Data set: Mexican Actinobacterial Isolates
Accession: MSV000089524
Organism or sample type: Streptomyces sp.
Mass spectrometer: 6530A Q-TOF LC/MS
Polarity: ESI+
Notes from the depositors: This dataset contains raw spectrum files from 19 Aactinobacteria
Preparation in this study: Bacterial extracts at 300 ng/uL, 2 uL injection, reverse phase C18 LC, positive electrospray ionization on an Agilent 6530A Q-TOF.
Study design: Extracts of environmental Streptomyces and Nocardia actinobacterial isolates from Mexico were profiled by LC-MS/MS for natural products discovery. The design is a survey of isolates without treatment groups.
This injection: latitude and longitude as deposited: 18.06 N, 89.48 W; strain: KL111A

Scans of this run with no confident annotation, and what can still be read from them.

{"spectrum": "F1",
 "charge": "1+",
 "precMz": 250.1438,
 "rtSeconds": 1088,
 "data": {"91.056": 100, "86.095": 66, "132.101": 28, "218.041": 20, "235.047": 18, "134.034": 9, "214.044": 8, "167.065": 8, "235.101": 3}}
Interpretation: Tentative composition C14H20NO3+. This scan alone may not settle the call. Much of the strong signal is not assigned to this ion.

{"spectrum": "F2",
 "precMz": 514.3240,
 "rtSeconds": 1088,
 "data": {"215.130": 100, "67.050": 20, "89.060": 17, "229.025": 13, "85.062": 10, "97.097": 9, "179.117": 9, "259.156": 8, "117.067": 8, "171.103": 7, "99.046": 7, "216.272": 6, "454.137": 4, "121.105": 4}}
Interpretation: Tentative composition C23H48NO11+. This scan alone may not settle the call. Estimated probability 0.79.
Assigned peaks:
171.103 = C9H15O3+
89.060 = C4H9O2+

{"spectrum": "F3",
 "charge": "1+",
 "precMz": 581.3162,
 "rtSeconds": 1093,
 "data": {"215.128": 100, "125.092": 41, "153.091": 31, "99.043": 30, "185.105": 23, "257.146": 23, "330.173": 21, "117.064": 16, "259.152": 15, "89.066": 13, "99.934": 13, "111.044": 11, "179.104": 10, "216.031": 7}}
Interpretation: Fragments with one fitting formula: 117.064 C4H9N2O2+.

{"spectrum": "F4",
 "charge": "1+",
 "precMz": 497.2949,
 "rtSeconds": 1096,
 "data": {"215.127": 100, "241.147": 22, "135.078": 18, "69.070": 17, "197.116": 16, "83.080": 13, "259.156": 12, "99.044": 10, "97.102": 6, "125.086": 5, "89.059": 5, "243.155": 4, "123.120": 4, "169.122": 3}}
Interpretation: Tentative composition C23H45O11+. This scan alone may not settle the call. Estimated probability 0.89.
Assigned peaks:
259.156 = C13H23O5+
215.127 = C11H19O4+
197.116 = C11H17O3+
135.078 = C9H11O+
99.044 = C5H7O2+
97.102 = C7H13+
89.059 = C4H9O2+
69.070 = C5H9+

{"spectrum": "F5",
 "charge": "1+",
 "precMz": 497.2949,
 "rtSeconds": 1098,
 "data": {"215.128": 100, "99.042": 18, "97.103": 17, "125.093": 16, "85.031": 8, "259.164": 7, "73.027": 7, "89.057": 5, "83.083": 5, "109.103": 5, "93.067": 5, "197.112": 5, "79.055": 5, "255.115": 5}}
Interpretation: Ion C23H45O11+, likely [M+H]+ of C23H44O11; structure open. Estimated probability 0.79.
Assigned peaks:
255.115 = C20H15+
215.128 = C11H19O4+
99.042 = C5H7O2+
97.103 = C7H13+
79.055 = C6H7+
73.027 = C3H5O2+
Candidates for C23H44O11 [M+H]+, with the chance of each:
O=C(CCCCCCCC(=O)OCCOCCOCCOCCO)OCCOCCOCCO (in silico), p=0.08
O=C(O)CCCCCCCC(=O)OCCOCCOCCOCCOCCOCCOCCO (in silico), p=0.05
something else, p=0.87

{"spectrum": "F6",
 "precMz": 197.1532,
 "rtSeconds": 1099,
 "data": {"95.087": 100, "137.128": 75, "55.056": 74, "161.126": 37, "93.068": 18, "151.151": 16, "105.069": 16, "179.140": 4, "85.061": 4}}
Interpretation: Ion C12H21O2+, likely [M+H]+ of C12H20O2; structure open. Much of the strong signal is not assigned to this ion.

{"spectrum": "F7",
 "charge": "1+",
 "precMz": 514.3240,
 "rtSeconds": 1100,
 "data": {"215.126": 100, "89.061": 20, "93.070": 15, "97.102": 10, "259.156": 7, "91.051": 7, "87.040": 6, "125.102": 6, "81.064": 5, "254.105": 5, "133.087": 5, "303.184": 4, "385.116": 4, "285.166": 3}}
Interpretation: Ion C23H48NO11+, likely [M+NH4]+ of C23H44O11; structure open. Estimated probability 0.76.
Assigned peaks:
215.126 = C11H19O4+
133.087 = C6H13O3+
97.102 = C7H13+
93.070 = C7H9+
89.061 = C4H9O2+

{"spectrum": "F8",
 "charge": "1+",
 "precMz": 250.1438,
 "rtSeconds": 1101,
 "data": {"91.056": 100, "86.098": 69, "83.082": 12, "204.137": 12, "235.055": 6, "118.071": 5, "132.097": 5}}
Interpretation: Composition C14H20NO3+; not identified further. This scan alone may not settle the call. Estimated probability 0.98.
Assigned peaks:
204.137 = C13H18NO+ loss of CH2O2
91.056 = C7H7+

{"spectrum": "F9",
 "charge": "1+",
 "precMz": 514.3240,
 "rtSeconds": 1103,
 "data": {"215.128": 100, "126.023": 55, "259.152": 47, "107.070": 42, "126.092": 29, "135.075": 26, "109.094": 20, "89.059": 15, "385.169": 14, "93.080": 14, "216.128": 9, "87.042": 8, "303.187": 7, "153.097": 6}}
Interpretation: Tentative composition C23H48NO11+. This scan alone may not settle the call. Estimated probability 0.79.
Assigned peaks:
385.169 = C15H29O11+
259.152 = C13H23O5+
215.128 = C11H19O4+
107.070 = C4H11O3+
89.059 = C4H9O2+
87.042 = C4H7O2+

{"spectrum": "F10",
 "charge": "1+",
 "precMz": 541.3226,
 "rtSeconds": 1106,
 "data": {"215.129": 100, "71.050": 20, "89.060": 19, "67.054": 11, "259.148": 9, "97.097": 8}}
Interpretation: Composition C25H49O12+; not identified further. This scan alone may not settle the call. Estimated probability 0.93.
Assigned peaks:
259.148 = C20H19+
215.129 = C11H19O4+
89.060 = C4H9O2+
71.050 = C4H7O+
67.054 = C5H7+

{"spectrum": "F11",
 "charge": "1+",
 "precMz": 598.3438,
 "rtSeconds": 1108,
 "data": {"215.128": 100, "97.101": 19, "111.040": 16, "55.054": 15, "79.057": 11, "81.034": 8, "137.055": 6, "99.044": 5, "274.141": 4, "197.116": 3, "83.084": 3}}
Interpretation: Fragments with one fitting formula: 97.101 C7H13+, 55.054 C4H7+.

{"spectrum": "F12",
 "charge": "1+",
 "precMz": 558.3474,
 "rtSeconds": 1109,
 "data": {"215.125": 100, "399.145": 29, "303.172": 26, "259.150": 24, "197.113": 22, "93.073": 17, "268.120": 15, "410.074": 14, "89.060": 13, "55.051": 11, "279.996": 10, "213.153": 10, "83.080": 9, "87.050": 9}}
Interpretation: Tentative composition C25H52NO12+. This ion alone may not settle the call. Estimated probability 0.52.
Assigned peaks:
303.172 = C22H23O+
268.120 = C13H18NO5+
259.150 = C20H19+
215.125 = C11H19O4+
89.060 = C4H9O2+

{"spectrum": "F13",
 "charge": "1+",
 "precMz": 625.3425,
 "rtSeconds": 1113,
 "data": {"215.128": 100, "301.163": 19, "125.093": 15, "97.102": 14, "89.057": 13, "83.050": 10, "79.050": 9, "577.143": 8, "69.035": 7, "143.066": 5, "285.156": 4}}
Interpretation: Fragments with one fitting formula: 97.102 C7H13+, 69.035 C4H5O+.

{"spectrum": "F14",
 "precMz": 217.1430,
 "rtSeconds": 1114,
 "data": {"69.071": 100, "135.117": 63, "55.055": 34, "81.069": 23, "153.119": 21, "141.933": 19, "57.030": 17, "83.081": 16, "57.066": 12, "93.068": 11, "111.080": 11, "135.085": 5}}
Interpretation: Ion C11H21O4+, likely [M+H]+ of C11H20O4; structure open. Estimated probability 0.87.
Assigned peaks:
135.117 = C10H15+ loss of CH6O4
111.080 = C7H11O+
93.068 = C7H9+
81.069 = C6H9+
69.071 = C5H9+
55.055 = C4H7+
Candidates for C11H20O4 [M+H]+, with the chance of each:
Undecanedioic acid, O=C(O)CCCCCCCCCC(=O)O, p=0.39
something else, p=0.61

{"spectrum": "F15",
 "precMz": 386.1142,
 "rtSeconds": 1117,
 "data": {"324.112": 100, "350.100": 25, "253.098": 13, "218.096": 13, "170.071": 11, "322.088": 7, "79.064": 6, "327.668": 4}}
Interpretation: [M+H]+ of C22H15N3O4, probably chromopyrrolic acid, O=C(O)c1[nH]c(C(=O)O)c(-c2c[nH]c3ccccc23)c1-c1c[nH]c2ccccc12. This scan alone may not settle the call. Estimated probability 0.74.
Assigned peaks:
324.112 = C21H14N3O+ loss of CH2O3
218.096 = C16H12N+
170.071 = C10H8N3+
Candidates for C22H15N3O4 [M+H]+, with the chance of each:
chromopyrrolic acid, O=C(O)c1[nH]c(C(=O)O)c(-c2c[nH]c3ccccc23)c1-c1c[nH]c2ccccc12, p=0.74
something else, p=0.26
